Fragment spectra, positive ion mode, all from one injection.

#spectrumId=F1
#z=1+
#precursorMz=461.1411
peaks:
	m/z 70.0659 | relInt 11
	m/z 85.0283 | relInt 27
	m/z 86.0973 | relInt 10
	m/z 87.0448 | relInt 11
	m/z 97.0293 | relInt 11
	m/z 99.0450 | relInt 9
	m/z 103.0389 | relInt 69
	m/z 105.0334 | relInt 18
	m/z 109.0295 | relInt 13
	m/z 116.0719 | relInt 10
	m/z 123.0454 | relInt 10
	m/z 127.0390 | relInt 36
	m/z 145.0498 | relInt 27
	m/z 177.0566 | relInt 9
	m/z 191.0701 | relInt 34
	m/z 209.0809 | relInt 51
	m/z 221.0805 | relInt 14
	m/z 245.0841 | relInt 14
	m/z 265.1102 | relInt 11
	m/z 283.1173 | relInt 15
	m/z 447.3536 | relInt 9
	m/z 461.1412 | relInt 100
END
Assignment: By mass alone: 116.0719 C5H10NO2+, 109.0295 C6H5O2+, 103.0389 C4H7O3+, 99.0450 C5H7O2+, 87.0448 C4H7O2+, 86.0973 C5H12N+, 85.0283 C4H5O2+, 70.0659 C4H8N+. Often a marker: 86.0973 (leucine or isoleucine immonium), 70.0659 (proline immonium); isomers are possible. Tentative formulas, best first: C18H25N2O12+ (score 0.12, explains 96%). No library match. tR 129 s.

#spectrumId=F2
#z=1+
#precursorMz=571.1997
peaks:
	m/z 85.0289 | relInt 1
	m/z 137.0246 | relInt 2
	m/z 137.0616 | relInt 4
	m/z 140.0480 | relInt 1
	m/z 151.0391 | relInt 6 | assignment C8H7O3+
	m/z 155.0724 | relInt 3
	m/z 161.0618 | relInt 2
	m/z 167.0701 | relInt 8 | assignment C9H11O3+
	m/z 169.0495 | relInt 2
	m/z 173.0614 | relInt 1
	m/z 175.0386 | relInt 3 | assignment C10H7O3+
	m/z 181.0495 | relInt 58 | assignment C9H9O4+
	m/z 182.0529 | relInt 6
	m/z 199.0627 | relInt 1
	m/z 211.0993 | relInt 1
	m/z 213.0735 | relInt 6
	m/z 219.1042 | relInt 4
	m/z 239.0942 | relInt 3
	m/z 357.1227 | relInt 8
	m/z 511.1899 | relInt 3
	m/z 571.1992 | relInt 100 | assignment precursor
END
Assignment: C26H35O14+; most likely C26H34O14 as [M+H]+. No structure assigned. This scan alone may not settle the call. tR 127 s.

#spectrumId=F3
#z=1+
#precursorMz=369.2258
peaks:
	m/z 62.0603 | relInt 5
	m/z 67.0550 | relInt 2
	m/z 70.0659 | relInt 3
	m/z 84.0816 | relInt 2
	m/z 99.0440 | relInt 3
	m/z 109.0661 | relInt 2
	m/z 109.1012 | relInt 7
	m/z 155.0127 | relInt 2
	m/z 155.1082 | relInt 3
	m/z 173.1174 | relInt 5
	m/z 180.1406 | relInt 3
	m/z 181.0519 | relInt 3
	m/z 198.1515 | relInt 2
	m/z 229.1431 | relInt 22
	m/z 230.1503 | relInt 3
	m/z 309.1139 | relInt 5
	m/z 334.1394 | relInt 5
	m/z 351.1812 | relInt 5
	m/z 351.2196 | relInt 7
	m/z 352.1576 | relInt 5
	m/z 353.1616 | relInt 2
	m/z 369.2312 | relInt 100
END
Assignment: By mass alone: 109.1012 C8H13+, 109.0661 C7H9O+, 84.0816 C5H10N+, 70.0659 C4H8N+, 67.0550 C5H7+, 62.0603 C2H8NO+. No confident formula. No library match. tR 128 s.

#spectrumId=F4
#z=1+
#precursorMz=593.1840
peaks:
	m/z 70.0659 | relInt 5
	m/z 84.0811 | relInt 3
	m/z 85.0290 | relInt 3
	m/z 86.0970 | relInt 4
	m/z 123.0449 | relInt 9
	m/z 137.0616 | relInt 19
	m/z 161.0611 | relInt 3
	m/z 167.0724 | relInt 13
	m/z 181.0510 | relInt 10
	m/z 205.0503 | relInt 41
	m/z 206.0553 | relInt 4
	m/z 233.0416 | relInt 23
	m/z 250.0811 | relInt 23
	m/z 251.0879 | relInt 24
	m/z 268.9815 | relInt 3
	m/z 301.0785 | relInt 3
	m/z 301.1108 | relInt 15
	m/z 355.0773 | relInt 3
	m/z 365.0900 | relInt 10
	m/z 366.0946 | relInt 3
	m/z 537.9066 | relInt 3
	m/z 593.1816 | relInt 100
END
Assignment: By mass alone: 86.0970 C5H12N+, 85.0290 C4H5O2+, 84.0811 C5H10N+, 70.0659 C4H8N+. No confident formula. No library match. tR 128 s.

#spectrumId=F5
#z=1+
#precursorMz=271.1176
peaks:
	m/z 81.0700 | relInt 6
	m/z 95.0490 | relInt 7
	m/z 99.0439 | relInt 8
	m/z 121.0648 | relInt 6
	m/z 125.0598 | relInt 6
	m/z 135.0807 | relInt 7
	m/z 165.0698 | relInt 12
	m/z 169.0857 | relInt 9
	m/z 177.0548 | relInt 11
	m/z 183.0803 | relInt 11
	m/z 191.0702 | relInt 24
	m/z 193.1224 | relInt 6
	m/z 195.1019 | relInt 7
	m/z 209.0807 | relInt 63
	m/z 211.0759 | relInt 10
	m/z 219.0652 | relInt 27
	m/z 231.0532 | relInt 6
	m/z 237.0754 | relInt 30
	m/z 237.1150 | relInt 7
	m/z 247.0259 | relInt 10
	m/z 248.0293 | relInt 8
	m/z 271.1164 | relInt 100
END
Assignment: Tentative composition C11H20NaO6+. This ion alone may not settle the call. tR 128 s.

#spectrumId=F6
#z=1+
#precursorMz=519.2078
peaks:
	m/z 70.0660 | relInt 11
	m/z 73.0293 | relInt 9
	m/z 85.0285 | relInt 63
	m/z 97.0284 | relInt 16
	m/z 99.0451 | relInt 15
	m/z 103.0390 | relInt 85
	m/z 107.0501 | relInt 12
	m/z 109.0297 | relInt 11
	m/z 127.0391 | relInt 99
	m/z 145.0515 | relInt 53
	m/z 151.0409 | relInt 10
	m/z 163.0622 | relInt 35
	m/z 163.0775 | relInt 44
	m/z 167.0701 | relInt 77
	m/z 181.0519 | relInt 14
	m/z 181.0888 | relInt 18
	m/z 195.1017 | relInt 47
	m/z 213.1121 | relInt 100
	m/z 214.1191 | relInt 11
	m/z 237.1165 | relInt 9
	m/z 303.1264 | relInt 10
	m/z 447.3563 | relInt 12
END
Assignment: Mass differences fit C12H20O10 to 195.1017. By mass alone: 107.0501 C7H7O+, 103.0390 C4H7O3+, 99.0451 C5H7O2+, 85.0285 C4H5O2+, 73.0293 C3H5O2+, 70.0660 C4H8N+. No confident formula. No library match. tR 127 s.

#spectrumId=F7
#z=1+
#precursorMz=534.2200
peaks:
	m/z 70.0653 | relInt 4
	m/z 85.0285 | relInt 7 | assignment C4H5O2+
	m/z 103.0389 | relInt 9 | assignment C4H7O3+
	m/z 105.0699 | relInt 10 | assignment C8H9+
	m/z 127.0390 | relInt 14 | assignment C6H7O3+
	m/z 133.0649 | relInt 23 | assignment C9H9O+
	m/z 137.0598 | relInt 47 | assignment C8H9O2+
	m/z 138.0651 | relInt 4
	m/z 145.0514 | relInt 7
	m/z 149.0618 | relInt 4
	m/z 161.0596 | relInt 100 | assignment C10H9O2+
	m/z 162.0654 | relInt 12
	m/z 163.0625 | relInt 4
	m/z 167.0702 | relInt 8 | assignment C9H11O3+
	m/z 181.0494 | relInt 6 | assignment C9H9O4+
	m/z 193.0860 | relInt 58 | assignment C11H13O3+
	m/z 194.0895 | relInt 8
	m/z 213.1120 | relInt 7 | assignment C11H17O4+
	m/z 271.0960 | relInt 16 | assignment C16H15O4+
	m/z 285.1162 | relInt 4
	m/z 297.1117 | relInt 4
	m/z 447.3456 | relInt 4
END
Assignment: [M+NH4]+ of C23H32O13; a weak lead is COc1cc(C=CCOC(=O)CC(C)(O)CC(=O)O)cc(OC)c1OC1OC(CO)C(O)C(O)C1O or something close to it. tR 129 s.

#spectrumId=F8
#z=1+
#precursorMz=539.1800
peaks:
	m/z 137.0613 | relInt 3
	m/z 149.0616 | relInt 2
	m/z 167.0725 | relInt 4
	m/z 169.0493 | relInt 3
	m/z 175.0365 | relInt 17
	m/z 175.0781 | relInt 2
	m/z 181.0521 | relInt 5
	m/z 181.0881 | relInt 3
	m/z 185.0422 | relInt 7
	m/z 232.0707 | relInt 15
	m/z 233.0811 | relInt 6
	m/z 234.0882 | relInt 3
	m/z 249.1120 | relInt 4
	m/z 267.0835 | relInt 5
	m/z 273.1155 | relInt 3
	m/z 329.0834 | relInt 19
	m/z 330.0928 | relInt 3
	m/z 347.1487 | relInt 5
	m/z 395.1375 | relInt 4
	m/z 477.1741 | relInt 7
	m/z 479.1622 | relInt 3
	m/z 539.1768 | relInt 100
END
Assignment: Tentative composition C25H31O13+. This scan alone may not settle the call. tR 129 s.

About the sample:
Organism or sample type: Homo sapiens
Instrument: Q Exactive
Preparation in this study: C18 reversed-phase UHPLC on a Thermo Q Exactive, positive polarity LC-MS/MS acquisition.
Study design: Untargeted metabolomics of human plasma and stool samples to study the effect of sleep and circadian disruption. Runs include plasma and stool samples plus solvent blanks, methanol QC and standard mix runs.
Method: C18 RP-UHPLC, positive mode, Q Exactive
Material: feces
Study: ONR HumanStudy
